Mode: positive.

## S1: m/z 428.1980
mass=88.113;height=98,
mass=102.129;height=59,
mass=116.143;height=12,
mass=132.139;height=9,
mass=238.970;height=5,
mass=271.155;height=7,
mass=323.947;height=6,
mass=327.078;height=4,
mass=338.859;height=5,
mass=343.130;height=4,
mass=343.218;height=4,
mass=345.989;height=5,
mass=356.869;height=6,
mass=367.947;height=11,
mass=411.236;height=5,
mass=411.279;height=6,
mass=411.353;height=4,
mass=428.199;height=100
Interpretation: Fragments with one fitting formula: 132.139 C7H18NO+, 116.143 C7H18N+, 102.129 C6H16N+, 88.113 C5H14N+. Candidate ion formulas, none certain: C24H31NO4P+ (score 0.37, explains 52%). RT = 15.7 min

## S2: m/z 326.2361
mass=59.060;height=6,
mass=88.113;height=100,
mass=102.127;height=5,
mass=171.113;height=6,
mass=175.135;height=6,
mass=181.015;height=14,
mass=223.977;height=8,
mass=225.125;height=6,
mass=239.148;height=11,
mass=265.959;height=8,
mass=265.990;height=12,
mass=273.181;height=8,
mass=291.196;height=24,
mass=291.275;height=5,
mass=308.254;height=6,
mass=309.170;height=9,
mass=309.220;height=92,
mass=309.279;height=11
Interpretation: Fragments with one fitting formula: 88.113 C5H14N+, 59.060 C2H7N2+. RT = 16.3 min

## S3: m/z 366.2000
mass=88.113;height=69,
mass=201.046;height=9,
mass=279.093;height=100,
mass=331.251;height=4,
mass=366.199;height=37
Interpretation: Candidate ion formulas, none certain: C22H28N3S+ (score 0.72, explains 65%). If C22H28N3S+: fragments: 279.093 C17H15N2S+, 88.113 C5H14N+. RT = 16.4 min

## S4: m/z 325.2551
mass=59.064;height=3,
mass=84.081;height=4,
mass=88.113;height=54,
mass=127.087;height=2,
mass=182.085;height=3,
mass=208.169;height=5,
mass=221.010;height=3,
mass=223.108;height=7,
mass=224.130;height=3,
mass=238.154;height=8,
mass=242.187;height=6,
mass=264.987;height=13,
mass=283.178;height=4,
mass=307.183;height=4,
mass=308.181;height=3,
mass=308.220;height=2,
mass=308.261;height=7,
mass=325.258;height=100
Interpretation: Fragments with one fitting formula: 88.113 C5H14N+, 84.081 C5H10N+. RT = 15.4 min

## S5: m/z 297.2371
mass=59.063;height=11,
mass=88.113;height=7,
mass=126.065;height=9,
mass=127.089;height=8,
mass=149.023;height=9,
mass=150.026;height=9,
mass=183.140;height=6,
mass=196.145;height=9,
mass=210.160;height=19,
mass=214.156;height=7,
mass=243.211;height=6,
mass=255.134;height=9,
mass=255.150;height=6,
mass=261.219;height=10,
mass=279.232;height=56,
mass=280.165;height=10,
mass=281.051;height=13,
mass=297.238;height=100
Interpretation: Fragments with one fitting formula: 88.113 C5H14N+. RT = 15.5 min

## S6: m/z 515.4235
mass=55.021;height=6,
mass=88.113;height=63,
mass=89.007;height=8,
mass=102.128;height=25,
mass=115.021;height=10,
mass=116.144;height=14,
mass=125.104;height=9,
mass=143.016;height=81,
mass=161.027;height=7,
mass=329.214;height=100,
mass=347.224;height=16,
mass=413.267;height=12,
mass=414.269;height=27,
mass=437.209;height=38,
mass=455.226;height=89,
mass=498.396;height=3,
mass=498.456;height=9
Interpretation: Fragments with one fitting formula: 116.144 C7H18N+, 102.128 C6H16N+, 88.113 C5H14N+. RT = 15.4 min

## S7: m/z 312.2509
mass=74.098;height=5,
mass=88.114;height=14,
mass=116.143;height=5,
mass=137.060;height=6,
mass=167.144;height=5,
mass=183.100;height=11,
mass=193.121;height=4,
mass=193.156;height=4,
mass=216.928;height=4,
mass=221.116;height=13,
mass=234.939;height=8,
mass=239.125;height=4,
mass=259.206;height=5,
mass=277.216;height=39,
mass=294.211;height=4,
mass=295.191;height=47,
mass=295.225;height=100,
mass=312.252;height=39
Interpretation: Ion formula probably C18H34NO3+. RT = 15.0 min.
Fragment ions: 312.252 C18H34NO3+ precursor; 295.225 C18H31O3+ (loss of NH3); 277.216 C18H29O2+ (loss of H2O + NH3); 259.206 C18H27O+ (loss of 2 H2O + NH3); 183.100 C10H15O3+; 167.144 C11H19O+; 137.060 C8H9O2+; 116.143 C7H18N+

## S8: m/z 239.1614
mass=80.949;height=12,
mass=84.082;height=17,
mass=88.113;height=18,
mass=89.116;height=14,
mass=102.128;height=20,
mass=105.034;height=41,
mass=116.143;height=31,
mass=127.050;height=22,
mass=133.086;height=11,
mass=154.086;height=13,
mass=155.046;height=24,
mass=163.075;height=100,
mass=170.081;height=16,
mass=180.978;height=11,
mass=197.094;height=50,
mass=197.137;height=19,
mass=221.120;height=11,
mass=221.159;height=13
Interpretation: Fragments with one fitting formula: 116.143 C7H18N+, 102.128 C6H16N+, 88.113 C5H14N+. RT = 15.2 min

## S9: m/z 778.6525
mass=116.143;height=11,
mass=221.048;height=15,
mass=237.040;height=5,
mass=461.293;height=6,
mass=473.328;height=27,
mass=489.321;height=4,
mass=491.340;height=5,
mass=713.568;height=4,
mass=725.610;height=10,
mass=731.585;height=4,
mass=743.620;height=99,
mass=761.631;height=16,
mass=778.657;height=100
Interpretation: Losses from the precursor: H2O + NH3 to 743.620. Fragments with one fitting formula: 116.143 C7H18N+. RT = 16.0 min

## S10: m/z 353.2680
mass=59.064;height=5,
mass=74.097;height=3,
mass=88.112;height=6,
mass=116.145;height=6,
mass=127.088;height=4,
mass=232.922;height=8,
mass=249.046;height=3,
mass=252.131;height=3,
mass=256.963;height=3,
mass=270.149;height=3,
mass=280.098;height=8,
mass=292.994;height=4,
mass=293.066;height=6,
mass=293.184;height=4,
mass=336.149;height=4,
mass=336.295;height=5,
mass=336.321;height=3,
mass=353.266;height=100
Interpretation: Fragments with one fitting formula: 88.112 C5H14N+, 74.097 C4H12N+. RT = 16.5 min

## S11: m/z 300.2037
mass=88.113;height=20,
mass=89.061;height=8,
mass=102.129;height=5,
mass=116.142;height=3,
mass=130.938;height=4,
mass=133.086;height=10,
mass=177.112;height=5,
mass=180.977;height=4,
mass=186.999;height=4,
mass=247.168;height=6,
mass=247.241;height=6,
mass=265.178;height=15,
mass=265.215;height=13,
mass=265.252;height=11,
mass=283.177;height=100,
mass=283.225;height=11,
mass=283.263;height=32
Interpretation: [M+NH4]+ of C12H26O7; probably Hexaethylene glycol, OCCOCCOCCOCCOCCOCCO or a near isomer. RT = 17.0 min.
Chance of each structure for C12H26O7 [M+NH4]+: Hexaethylene glycol, OCCOCCOCCOCCOCCOCCO: 36%; other: 64%
Fragment ions: 283.177 C12H27O7+ (loss of NH3); 133.086 C6H13O3+; 89.061 C4H9O2+

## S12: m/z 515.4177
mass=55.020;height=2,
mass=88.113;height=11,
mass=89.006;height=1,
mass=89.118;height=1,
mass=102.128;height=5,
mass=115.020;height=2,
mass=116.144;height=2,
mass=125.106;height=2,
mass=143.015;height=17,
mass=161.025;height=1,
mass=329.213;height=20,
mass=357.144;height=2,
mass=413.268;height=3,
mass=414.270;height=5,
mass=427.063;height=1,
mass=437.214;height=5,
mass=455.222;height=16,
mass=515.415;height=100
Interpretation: Fragments with one fitting formula: 116.144 C7H18N+, 102.128 C6H16N+, 88.113 C5H14N+. RT = 16.2 min

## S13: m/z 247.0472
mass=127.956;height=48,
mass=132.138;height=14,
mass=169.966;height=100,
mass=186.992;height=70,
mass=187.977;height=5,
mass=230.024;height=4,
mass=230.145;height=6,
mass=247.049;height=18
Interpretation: Candidate ion formulas, none certain: C7H11N4O4S+ (score 0.21, explains 62%). RT = 16.7 min

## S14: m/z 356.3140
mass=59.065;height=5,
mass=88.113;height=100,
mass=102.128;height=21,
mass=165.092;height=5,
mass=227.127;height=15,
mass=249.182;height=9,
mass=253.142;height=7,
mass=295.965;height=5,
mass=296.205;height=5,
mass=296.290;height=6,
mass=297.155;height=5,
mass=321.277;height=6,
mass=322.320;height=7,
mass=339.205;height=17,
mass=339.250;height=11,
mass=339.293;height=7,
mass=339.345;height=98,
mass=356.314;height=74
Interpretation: Fragments with one fitting formula: 102.128 C6H16N+, 88.113 C5H14N+. RT = 15.2 min

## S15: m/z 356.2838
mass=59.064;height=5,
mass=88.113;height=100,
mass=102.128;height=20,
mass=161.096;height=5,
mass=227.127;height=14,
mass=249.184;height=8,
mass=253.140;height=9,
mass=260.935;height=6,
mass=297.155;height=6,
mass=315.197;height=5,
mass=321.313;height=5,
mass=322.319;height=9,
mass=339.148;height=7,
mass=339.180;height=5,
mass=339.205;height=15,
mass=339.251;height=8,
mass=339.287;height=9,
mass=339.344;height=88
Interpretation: Fragments with one fitting formula: 102.128 C6H16N+, 88.113 C5H14N+. RT = 16.5 min

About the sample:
Run type: pooled QC
Project: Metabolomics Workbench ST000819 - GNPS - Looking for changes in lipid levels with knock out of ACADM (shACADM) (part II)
